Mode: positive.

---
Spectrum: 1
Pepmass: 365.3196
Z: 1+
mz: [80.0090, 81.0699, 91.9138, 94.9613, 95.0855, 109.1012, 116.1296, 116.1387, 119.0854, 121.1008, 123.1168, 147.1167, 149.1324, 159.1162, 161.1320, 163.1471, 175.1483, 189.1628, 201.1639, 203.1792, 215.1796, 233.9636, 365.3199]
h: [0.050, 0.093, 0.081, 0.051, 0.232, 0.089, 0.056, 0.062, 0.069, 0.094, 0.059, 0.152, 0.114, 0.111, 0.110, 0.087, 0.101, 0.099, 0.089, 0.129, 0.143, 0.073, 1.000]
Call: Best ion formula, uncertain: C27H41+. (p = 0.55). Retention time: 428 s.
Structure candidates for C27H40 [M+H]+, most likely first: C=C(C)C=CC=C(C)C1=CCC2C3CCC4CCCCC4(C)C3CCC12C 10%; CCC=C=C(C)C1CCC2C3CC=C4CC=C(C)CCC4(C)C3CCC12C 3%; something else 87%

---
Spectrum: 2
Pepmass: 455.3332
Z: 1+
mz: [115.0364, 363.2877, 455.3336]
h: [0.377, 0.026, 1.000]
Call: C24H48NaO6+; most likely C24H48O6 as [M+Na]+. No structure assigned. (p = 1.00). Retention time: 420 s.

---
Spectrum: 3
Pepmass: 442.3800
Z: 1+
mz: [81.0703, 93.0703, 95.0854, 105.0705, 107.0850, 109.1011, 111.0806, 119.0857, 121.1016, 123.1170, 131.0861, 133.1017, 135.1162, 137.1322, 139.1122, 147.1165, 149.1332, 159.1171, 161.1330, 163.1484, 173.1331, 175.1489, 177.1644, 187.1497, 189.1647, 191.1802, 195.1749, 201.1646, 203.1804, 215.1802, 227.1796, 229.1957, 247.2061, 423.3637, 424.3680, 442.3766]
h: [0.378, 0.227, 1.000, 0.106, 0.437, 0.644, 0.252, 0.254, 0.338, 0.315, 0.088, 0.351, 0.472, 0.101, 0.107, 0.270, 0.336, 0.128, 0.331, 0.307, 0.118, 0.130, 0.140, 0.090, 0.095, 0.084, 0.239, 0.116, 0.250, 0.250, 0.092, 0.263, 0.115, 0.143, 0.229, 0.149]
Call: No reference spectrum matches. Formula candidates: C26H53NO2P+ (100% of fragment height). Small ions: 135.1162 C10H15+, 109.1011 C8H13+, 95.0854 C7H11+. Retention time: 424 s.

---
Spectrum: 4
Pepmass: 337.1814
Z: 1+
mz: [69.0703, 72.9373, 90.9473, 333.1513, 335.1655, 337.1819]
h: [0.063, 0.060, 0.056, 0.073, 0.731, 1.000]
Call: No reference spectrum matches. Formula candidates: C19H29O3S+ (60% of fragment height). Small ions: 69.0703 C5H9+. Retention time: 420 s.

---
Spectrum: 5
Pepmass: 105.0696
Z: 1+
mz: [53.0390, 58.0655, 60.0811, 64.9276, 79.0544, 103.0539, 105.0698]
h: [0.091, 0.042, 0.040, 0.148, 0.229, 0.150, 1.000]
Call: Fragment formulas: 79.0544 C6H7+, 53.0390 C4H5+. Composition C8H9+; not identified further. Retention time: 429 s.

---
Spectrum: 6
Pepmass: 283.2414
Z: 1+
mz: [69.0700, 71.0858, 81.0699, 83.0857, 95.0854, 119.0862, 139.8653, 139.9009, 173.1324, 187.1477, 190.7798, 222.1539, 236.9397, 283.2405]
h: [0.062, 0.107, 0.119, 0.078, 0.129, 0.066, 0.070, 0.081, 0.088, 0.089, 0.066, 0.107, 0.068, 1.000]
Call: Best ion formula, uncertain: C21H31+. (p = 0.73). Retention time: 428 s.
Structure candidates, most likely first: C=C1C=CC2(C)C(=C1)CCC1C2CCC2(C)C(C)CCC12 as [M+H]+ 12%; Allylestrenol, C=CCC1(O)CCC2C3CCC4=CCCCC4C3CCC21C as [M+H-H2O]+ 8%; something else 80%

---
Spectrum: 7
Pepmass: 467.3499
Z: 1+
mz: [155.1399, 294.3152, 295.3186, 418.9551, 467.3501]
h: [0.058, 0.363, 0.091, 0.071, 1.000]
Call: Best ion formula, uncertain: C29H48NaO3+. This ion alone may not settle the call. Retention time: 423 s.

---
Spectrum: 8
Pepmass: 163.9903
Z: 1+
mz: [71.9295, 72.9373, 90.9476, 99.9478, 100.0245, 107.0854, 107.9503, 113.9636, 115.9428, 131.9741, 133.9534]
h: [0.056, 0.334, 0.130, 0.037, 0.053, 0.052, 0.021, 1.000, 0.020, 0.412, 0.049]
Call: Reads as inorganic or metal-containing ion. (p = 0.80). Retention time: 423 s.

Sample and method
Sample origin: Mus musculus
Mass spectrometer: Q Exactive
Method: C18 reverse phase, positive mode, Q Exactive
Latitude and longitude as deposited: 42.06 N, 87.67 W
Extract: methanol-water (1:1)
Treatment: MV
Strain: C57BL/6N
Sleep: ad libitum
Time: necropsy
Material: stool
Data set: ONR Primary - Stool
